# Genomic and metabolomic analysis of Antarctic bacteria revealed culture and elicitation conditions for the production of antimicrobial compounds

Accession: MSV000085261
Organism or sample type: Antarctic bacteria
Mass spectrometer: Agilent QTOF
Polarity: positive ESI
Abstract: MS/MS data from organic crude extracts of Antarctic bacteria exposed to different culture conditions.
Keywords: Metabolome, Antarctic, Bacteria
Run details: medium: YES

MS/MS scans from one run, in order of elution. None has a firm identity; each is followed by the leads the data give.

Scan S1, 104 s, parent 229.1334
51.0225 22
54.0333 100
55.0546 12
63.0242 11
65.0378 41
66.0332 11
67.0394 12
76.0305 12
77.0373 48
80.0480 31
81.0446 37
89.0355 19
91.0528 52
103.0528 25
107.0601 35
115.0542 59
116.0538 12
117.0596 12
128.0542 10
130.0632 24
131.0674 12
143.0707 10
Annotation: C14H17N2O+; most likely C14H16N2O as [M+H]+. No structure assigned.
Chance of each structure for C14H16N2O [M+H]+: 1-(3-cyclopropylimidazol-4-yl)-2-phenylethanol, OC(Cc1ccccc1)c1cncn1C1CC1: 0.14; not listed: 0.86
Assigned peaks: 130.0632 = C9H8N+ loss of C5H9NO; 115.0542 = C9H7+; 107.0601 = C6H7N2+; 103.0528 = C8H7+; 91.0528 = C7H7+; 81.0446 = C4H5N2+; 80.0480 = C5H6N+; 77.0373 = C6H5+; 66.0332 = C4H4N+; 65.0378 = C5H5+; 63.0242 = C5H3+; 55.0546 = C4H7+; 54.0333 = C3H4N+; 51.0225 = C4H3+

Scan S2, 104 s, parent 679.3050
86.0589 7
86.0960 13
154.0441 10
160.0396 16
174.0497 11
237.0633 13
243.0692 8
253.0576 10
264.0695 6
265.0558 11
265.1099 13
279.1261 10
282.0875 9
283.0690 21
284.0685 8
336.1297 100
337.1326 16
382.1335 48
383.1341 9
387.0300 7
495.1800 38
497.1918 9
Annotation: By mass alone: 86.0960 C5H12N+, 86.0589 C4H8NO+.

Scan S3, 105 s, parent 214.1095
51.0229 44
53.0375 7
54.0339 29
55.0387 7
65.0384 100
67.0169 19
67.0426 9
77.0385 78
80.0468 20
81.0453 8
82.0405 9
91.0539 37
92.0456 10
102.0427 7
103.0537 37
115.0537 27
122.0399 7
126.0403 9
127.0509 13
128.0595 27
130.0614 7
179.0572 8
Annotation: By mass alone: 81.0453 C4H5N2+, 77.0385 C6H5+, 54.0339 C3H4N+, 51.0229 C4H3+.

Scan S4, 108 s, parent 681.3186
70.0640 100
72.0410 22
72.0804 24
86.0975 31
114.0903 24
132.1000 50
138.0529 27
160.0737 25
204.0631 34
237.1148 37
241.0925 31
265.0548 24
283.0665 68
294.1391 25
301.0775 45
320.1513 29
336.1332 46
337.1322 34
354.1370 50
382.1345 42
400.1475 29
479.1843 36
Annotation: By mass alone: 86.0975 C5H12N+, 72.0804 C4H10N+, 70.0640 C4H8N+.

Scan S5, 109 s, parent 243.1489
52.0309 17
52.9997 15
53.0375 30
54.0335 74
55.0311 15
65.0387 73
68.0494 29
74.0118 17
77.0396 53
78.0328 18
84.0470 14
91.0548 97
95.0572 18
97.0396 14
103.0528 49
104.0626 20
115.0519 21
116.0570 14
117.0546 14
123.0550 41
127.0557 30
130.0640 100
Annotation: C15H19N2O+; most likely C15H18N2O as [M+H]+. No structure assigned.
Assigned peaks: 130.0640 = C9H8N+; 123.0550 = C6H7N2O+; 103.0528 = C8H7+; 97.0396 = C4H5N2O+; 91.0548 = C7H7+; 78.0328 = C5H4N+; 77.0396 = C6H5+; 68.0494 = C4H6N+; 65.0387 = C5H5+; 54.0335 = C3H4N+; 53.0375 = C4H5+

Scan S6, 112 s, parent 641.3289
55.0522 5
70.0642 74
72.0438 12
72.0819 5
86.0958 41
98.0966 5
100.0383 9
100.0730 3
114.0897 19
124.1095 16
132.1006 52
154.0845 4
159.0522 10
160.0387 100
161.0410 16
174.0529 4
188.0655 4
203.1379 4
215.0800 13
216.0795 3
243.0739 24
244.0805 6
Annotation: By mass alone: 86.0958 C5H12N+, 72.0819 C4H10N+, 72.0438 C3H6NO+, 70.0642 C4H8N+.

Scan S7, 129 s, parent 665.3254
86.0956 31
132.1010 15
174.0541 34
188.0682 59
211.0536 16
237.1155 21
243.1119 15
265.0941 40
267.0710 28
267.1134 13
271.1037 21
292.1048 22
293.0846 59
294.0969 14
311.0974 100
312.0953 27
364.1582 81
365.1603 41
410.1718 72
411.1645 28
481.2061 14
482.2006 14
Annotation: By mass alone: 86.0956 C5H12N+.

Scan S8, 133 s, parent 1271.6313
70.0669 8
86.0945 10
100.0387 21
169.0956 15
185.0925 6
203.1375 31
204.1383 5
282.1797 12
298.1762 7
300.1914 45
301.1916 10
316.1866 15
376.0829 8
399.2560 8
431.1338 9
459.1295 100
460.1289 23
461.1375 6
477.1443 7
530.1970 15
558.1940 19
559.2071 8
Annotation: C62H87N12O17+; most likely C62H86N12O17 as [M+H]+. No structure assigned. Likely class: Peptidomimetics.
Chance of each structure for C62H86N12O17 [M+H]+: Cc1c2oc3c(C)ccc(C(=O)NC4C(=O)NC(C(C)C)C(=O)N5CC(O)CC5C(=O)N(C)CC(=O)N(C)C(C(C)C)C(=O)OC4C)c3nc-2c(C(=O)NC2C(=O)NC(C(C)C)C(=O)N3CCCC3C(=O)N(C)CC(=O)N(C)C(C(C)C)C(=O)OC2C)c(N)c1=O: 0.10; Actinomycin X0(beta), Cc1c2oc3c(C)ccc(C(=O)NC4C(=O)NC(C(C)C)C(=O)N5CCCC5C(=O)N(C)CC(=O)N(C)C(C(C)C)C(=O)OC4C)c3nc-2c(C(=O)NC2C(=O)NC(C(C)C)C(=O)N3CC(O)CC3C(=O)N(C)CC(=O)N(C)C(C(C)C)C(=O)OC2C)c(N)c1=O: 0.09; Cc1c2oc3c(C)c(O)c(N)c(C(=O)NC4C(=O)NC(C(C)C)C(=O)N5CCCC5C(=O)N(C)CC(=O)N(C)C(C(C)C)C(=O)OC4C)c3nc-2c(C(=O)NC2C(=O)NC(C(C)C)C(=O)N3CCCC3C(=O)N(C)CC(=O)N(C)C(C(C)C)C(=O)OC2C)cc1=O: 0.04; not listed: 0.77
Assigned peaks: 185.0925 = C8H13N2O3+; 100.0387 = C4H6NO2+; 86.0945 = C5H12N+

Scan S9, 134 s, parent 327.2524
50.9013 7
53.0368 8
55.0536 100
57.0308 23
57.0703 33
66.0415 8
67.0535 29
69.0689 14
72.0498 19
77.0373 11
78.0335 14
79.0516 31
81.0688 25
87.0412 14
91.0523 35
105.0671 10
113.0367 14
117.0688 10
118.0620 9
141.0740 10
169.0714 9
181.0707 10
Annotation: C19H35O4+; most likely C19H34O4 as [M+H]+. No structure assigned.
Assigned peaks: 117.0688 = C9H9+; 113.0367 = C9H5+; 91.0523 = C7H7+; 81.0688 = C6H9+; 77.0373 = C6H5+; 69.0689 = C5H9+; 67.0535 = C5H7+; 57.0703 = C4H9+; 55.0536 = C4H7+; 53.0368 = C4H5+

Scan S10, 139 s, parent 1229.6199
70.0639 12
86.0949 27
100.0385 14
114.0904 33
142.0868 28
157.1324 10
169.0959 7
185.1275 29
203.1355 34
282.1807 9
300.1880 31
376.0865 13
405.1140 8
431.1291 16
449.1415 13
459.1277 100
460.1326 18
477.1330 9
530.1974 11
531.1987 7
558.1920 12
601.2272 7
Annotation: Ion formula probably C60H85N12O16+. Likely class: Peptidomimetics.
Assigned peaks: 282.1807 = C14H24N3O3+; 185.1275 = C9H17N2O2+; 169.0959 = C8H13N2O2+; 157.1324 = C8H17N2O+; 142.0868 = C7H12NO2+; 114.0904 = C6H12NO+; 100.0385 = C4H6NO2+; 86.0949 = C5H12N+; 70.0639 = C4H8N+

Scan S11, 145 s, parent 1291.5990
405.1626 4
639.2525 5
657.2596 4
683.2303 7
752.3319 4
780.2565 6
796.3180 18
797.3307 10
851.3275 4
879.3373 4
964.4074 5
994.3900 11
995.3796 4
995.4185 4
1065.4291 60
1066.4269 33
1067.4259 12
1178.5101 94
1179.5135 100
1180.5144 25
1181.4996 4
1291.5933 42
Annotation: Ion formula probably C62H84N12NaO17+.

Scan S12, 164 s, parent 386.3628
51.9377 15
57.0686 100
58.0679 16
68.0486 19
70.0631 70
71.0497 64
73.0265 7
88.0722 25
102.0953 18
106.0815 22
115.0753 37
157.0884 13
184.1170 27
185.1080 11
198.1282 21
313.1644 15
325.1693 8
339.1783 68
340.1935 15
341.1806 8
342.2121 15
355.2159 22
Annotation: Ion formula probably C23H48NO3+.

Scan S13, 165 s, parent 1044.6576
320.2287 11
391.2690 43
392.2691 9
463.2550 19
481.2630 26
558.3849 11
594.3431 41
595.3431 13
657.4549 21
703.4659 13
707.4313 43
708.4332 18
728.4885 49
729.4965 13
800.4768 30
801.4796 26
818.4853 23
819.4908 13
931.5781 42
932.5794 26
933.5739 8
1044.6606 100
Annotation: [M+Na]+ of C52H91N7O13; probably Surfactin B, CC(C)CCCCCCCCC1CC(=O)NC(CCC(=O)O)C(=O)NC(CC(C)C)C(=O)NC(CC(C)C)C(=O)NC(C(C)C)C(=O)NC(CC(=O)O)C(=O)NC(CC(C)C)C(=O)NC(CC(C)C)C(=O)O1 or a near isomer. Likely class: Peptidomimetics.
Chance of each structure for C52H91N7O13 [M+Na]+: CCC(C)C1NC(=O)C(CC(C)C)NC(=O)C(CC(=O)O)NC(=O)C(C(C)C)NC(=O)C(CC(C)C)NC(=O)C(CC(C)C)NC(=O)C(CCC(=O)O)NC(=O)CC(CCCCCCCCC(C)C)OC1=O: 0.09; CCC(C)CCCCCCCC1CC(=O)NC(CCC(=O)O)C(=O)NC(CC(C)C)C(=O)NC(CC(C)C)C(=O)NC(C(C)C)C(=O)NC(CC(=O)O)C(=O)NC(CC(C)C)C(=O)NC(CC(C)C)C(=O)O1: 0.06; Surfactin B, CC(C)CCCCCCCCC1CC(=O)NC(CCC(=O)O)C(=O)NC(CC(C)C)C(=O)NC(CC(C)C)C(=O)NC(C(C)C)C(=O)NC(CC(=O)O)C(=O)NC(CC(C)C)C(=O)NC(CC(C)C)C(=O)O1: 0.04; not listed: 0.81

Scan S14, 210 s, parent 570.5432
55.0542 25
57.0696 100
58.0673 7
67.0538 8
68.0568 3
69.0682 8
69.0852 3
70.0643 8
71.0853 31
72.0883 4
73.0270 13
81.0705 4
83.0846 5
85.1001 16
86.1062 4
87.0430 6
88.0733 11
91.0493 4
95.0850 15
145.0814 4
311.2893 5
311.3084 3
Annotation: Ion formula probably C35H72NO4+.
Assigned peaks: 95.0850 = C7H11+; 87.0430 = C4H7O2+; 85.1001 = C6H13+; 83.0846 = C6H11+; 81.0705 = C6H9+; 73.0270 = C3H5O2+; 71.0853 = C5H11+; 70.0643 = C4H8N+; 69.0682 = C5H9+; 67.0538 = C5H7+; 57.0696 = C4H9+; 55.0542 = C4H7+
